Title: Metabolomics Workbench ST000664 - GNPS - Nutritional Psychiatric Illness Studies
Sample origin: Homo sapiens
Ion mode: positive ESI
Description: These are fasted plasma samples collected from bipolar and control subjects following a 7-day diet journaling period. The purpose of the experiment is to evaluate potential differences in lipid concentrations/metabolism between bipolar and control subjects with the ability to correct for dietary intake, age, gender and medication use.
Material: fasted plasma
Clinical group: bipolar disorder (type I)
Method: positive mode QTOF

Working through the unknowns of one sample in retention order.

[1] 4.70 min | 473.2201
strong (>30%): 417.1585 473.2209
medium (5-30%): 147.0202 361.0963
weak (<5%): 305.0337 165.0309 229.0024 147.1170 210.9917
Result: Losses from the precursor: C4H8 to 417.1585. Tentative formulas, best first: C23H39O6P2+ (97% of fragment height). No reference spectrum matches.

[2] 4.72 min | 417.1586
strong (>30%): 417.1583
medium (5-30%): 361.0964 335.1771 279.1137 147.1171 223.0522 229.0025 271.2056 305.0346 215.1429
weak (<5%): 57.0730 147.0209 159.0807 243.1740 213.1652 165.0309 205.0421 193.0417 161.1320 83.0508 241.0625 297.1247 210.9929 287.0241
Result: Likely formula C19H30O6P2 ([M+H]+, ion C19H31O6P2+). (p = 0.87).
Peak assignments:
- 417.1583: C19H31O6P2+ precursor
- 361.0964: C15H23O6P2+
- 335.1771: C19H28O3P+
- 305.0346: C11H15O6P2+
- 243.1740: C17H23O+
- 229.0025: C5H11O6P2+
- 223.0522: C11H12O3P+
- 215.1429: C15H19O+
- 213.1652: C16H21+
- 210.9929: C5H9O5P2+
- 161.1320: C12H17+
- 159.0807: C11H11O+
- 147.1171: C11H15+
- 147.0209: C5H8O3P+
Ranked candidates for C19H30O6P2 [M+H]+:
- CC(C)(C)c1ccc(OP2OCC3(COP(O)OC3)CO2)c(C(C)(C)C)c1 (0.49)
- something else (0.51)

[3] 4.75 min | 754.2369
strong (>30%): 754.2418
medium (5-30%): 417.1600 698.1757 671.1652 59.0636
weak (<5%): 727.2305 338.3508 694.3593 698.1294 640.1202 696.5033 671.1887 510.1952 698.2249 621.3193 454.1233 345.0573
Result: Losses from the precursor: HCN to 727.2305. Tentative formulas, best first: C30H44NO21+ (64% of fragment height). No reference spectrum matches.

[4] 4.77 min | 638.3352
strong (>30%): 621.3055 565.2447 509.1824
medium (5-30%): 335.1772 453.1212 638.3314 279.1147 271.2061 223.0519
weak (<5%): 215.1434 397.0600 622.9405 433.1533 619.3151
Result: Ion formula probably C33H54NO7P2+.

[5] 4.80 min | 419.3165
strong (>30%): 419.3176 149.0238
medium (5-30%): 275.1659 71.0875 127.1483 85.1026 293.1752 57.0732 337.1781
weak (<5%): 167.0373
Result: [M+H]+ of C26H42O4; a weak lead is Diisononyl phthalate, CC(C)CCCCCCOC(=O)c1ccccc1C(=O)OCCCCCCC(C)C or something close to it. Likely class: Benzene and substituted derivatives. (p = 0.54).
Peak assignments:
- 419.3176: C26H43O4+ precursor
- 293.1752: C17H25O4+
- 275.1659: C17H23O3+
- 149.0238: C8H5O3+
- 127.1483: C9H19+
- 85.1026: C6H13+
Ranked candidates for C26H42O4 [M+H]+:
- Diisononyl phthalate, CC(C)CCCCCCOC(=O)c1ccccc1C(=O)OCCCCCCC(C)C (0.54)
- Bis(3,5,5-trimethylhexyl) phthalate, CC(CCOC(=O)c1ccccc1C(=O)OCCC(C)CC(C)(C)C)CC(C)(C)C (0.08)
- something else (0.38)

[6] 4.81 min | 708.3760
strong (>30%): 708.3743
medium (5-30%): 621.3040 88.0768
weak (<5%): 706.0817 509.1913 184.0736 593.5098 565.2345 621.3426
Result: By mass alone: 88.0768 C4H10NO+. Tentative formulas, best first: C33H58NO15+ (77% of fragment height). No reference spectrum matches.

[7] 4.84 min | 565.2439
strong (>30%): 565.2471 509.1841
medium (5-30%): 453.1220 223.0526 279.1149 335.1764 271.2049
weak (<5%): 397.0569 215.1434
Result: Ion formula probably C29H43O7P2+. (p = 0.58).
Peak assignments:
- 565.2471: C29H43O7P2+ precursor
- 509.1841: C25H35O7P2+
- 453.1220: C21H27O7P2+
- 271.2049: C19H27O+
- 223.0526: C11H12O3P+

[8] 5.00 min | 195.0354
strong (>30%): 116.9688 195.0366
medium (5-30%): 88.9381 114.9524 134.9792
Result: Reads as inorganic or metal-containing ion. (p = 0.80)
